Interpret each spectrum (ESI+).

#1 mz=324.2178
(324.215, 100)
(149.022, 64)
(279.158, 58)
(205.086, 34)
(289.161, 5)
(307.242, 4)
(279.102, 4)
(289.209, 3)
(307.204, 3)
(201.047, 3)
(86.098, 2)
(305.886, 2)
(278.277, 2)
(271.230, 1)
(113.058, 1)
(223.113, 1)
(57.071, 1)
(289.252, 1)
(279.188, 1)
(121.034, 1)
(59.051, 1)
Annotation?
Ranked ion formulas (unconfirmed): C18H30NO4+ (score 0.12, explains 35%). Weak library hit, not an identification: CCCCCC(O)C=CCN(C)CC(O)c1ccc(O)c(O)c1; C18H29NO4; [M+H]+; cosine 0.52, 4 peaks. RT 5.0 min.

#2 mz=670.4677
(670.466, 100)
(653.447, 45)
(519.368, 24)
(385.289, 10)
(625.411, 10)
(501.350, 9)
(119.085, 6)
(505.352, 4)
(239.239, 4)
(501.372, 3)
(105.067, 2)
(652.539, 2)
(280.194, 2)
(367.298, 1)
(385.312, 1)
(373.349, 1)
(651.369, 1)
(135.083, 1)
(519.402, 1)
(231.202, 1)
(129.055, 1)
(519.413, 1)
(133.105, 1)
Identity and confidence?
Losses from the precursor: C2H7N to 625.411. Small ions: 119.085 C9H11+. RT 5.0 min.

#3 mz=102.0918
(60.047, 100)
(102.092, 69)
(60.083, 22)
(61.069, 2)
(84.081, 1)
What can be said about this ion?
Ion formula probably C5H12NO+. RT 5.1 min.

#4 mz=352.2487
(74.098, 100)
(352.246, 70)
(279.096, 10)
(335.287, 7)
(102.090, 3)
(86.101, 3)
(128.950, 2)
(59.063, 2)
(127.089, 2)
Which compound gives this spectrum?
Ion formula probably C20H34NO4+. This scan alone may not settle the call. RT 5.1 min.

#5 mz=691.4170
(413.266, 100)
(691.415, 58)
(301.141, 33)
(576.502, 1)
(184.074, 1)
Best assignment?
C40H60NaO8+; most likely C40H60O8 as [M+Na]+. No structure assigned. RT 5.1 min.
Peak formulas, by exact mass: 691.415 C40H60NaO8+ (precursor); 301.141 C16H22NaO4+

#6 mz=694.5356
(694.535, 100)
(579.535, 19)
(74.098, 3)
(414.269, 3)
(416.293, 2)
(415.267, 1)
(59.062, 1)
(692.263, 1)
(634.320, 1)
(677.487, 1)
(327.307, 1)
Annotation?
Ion formula probably C37H77NO8P+. This scan alone may not settle the call. RT 5.1 min.

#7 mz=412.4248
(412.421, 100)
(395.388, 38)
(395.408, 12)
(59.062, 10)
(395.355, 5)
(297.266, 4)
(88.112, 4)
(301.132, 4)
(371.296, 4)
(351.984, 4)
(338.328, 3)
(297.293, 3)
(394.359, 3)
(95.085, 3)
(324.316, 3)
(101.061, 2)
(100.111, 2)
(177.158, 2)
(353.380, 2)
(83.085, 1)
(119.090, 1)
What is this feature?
Small ions: 100.111 C6H14N+, 88.112 C5H14N+. RT 5.1 min.

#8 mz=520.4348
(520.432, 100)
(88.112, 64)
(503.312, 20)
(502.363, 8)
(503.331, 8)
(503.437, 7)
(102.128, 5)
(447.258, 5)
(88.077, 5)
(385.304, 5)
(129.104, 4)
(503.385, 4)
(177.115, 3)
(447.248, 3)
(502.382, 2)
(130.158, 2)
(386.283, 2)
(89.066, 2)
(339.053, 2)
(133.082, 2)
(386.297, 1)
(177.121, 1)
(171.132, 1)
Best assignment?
Small ions: 102.128 C6H16N+, 88.112 C5H14N+. RT 5.1 min.

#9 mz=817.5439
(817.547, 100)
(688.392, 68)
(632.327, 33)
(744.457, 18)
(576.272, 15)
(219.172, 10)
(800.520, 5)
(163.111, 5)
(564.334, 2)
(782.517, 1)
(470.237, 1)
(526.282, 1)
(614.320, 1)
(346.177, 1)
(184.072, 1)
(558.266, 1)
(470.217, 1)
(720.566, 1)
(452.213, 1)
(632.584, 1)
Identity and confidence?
Ion formula probably C48H73N4O7+. This scan alone may not settle the call. RT 5.1 min.
Peak formulas, by exact mass: 817.547 C48H73N4O7+ (precursor); 800.520 C48H70N3O7+ (loss of NH3); 744.457 C44H62N3O7+ (loss of C4H11N); 688.392 C40H54N3O7+; 576.272 C32H38N3O7+; 219.172 C13H21N3+•; 163.111 C11H15O+

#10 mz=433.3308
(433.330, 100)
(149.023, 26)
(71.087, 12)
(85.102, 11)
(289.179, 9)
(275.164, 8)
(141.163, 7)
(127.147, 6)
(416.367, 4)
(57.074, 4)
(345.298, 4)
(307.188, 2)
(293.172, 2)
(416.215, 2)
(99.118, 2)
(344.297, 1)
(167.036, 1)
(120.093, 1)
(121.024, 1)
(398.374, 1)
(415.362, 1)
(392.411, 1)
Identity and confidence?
C27H45O4+; most likely C27H44O4 as [M+H]+. No structure assigned. Likely class: Benzene and substituted derivatives. This scan alone may not settle the call. RT 5.1 min.
Peak formulas, by exact mass: 433.330 C27H45O4+ (precursor); 345.298 C20H41O4+ (loss of C7H4); 289.179 C18H25O3+; 275.164 C17H23O3+; 149.023 C8H5O3+; 141.163 C10H21+; 127.147 C9H19+
Ranked candidates for C27H44O4 [M+H]+: 2-O-decyl 1-O-nonyl benzene-1,2-dicarboxylate, CCCCCCCCCCOC(=O)c1ccccc1C(=O)OCCCCCCCCC: 0.13; other: 0.87

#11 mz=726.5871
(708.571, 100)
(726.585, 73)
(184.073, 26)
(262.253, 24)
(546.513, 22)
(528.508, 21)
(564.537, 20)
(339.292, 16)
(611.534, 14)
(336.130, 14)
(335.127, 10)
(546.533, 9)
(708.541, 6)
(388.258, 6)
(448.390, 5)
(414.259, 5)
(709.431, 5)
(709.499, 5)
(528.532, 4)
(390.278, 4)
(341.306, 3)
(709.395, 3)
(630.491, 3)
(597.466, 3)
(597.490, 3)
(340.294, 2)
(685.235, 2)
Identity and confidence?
Composition C42H80NO8+; not identified further. RT 5.2 min.

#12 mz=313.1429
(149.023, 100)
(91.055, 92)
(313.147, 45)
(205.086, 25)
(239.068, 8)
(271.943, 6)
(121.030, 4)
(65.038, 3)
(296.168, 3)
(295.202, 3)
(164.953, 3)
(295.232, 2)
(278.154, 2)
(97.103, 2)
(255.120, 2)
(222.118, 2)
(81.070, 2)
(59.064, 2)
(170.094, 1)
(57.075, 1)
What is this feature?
Likely Benzyl butyl phthalate, CCCCOC(=O)c1ccccc1C(=O)OCc1ccccc1 or a close isomer (C19H20O4, [M+H]+). Likely class: Benzene and substituted derivatives. RT 5.2 min.
Peak formulas, by exact mass: 313.147 C19H21O4+ (precursor); 205.086 C12H13O3+; 149.023 C8H5O3+; 91.055 C7H7+
Ranked candidates for C19H20O4 [M+H]+: Benzyl butyl phthalate, CCCCOC(=O)c1ccccc1C(=O)OCc1ccccc1: 0.45; other: 0.55

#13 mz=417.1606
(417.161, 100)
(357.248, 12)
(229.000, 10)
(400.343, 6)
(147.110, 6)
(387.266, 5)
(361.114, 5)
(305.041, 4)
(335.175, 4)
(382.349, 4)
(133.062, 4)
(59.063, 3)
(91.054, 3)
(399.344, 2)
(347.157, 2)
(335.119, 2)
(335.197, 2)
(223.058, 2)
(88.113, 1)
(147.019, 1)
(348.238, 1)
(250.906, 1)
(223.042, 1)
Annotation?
Small ions: 91.054 C7H7+, 88.113 C5H14N+. RT 5.2 min.

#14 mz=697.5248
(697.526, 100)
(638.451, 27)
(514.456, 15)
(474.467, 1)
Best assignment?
C37H75N2NaO6P+; most likely C37H75N2O6P as [M+Na]+. No structure assigned. RT 5.2 min.
Peak formulas, by exact mass: 697.526 C37H75N2NaO6P+ (precursor); 638.451 C34H66NNaO6P+ (loss of C3H9N)

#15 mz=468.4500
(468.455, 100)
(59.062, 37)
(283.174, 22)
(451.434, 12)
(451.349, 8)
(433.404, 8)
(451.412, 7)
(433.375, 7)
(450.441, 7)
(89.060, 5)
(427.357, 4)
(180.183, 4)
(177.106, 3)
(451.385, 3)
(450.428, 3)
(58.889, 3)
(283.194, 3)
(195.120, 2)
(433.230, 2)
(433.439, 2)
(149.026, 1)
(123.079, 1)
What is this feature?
Losses from the precursor: H2O to 450.441. Small ions: 89.060 C4H9O2+. RT 5.3 min.

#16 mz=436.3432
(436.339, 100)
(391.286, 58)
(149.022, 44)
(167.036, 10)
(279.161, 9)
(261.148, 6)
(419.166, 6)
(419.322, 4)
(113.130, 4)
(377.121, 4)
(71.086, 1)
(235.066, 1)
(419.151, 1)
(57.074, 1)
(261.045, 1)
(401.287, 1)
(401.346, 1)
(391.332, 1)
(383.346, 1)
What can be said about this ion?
Composition C26H46NO4+; not identified further. This scan alone may not settle the call. RT 5.3 min.

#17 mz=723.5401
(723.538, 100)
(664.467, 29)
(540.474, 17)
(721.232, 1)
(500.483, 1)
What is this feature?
Tentatively the lipid SM 34:2;O2 (C39H77N2O6P, [M+Na]+). RT 5.4 min.
Peak formulas, by exact mass: 723.538 C39H77N2NaO6P+ (precursor); 664.467 C36H68NNaO6P+ (loss of C3H9N)

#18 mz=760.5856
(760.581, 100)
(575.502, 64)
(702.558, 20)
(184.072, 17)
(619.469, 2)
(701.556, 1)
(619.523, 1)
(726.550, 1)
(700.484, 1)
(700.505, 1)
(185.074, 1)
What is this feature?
Probably PC 34:1, C42H82NO8P, as [M+H]+. RT 5.4 min.
Peak formulas, by exact mass: 760.581 C42H83NO8P+ (precursor); 575.502 C37H67O4+; 184.072 C5H15NO4P+

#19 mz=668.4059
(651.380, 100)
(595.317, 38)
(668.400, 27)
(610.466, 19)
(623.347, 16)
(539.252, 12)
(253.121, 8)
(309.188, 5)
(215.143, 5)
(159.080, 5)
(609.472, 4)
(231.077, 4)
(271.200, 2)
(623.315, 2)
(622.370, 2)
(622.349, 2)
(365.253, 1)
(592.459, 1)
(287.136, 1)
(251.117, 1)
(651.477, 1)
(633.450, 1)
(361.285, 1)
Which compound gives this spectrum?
Losses from the precursor: NH3 to 651.380, C2H7N to 623.347. RT 5.4 min.

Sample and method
Species: Mus musculus
Study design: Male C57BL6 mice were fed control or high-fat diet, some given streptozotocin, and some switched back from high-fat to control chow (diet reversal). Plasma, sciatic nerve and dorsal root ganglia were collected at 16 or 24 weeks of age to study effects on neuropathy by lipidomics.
Sample metadata: material: sciatic nerve; treatment: high-fat diet plus streptozotocin, diet reversed to control; strain: C57BL/6; time: 24 weeks of age
Title: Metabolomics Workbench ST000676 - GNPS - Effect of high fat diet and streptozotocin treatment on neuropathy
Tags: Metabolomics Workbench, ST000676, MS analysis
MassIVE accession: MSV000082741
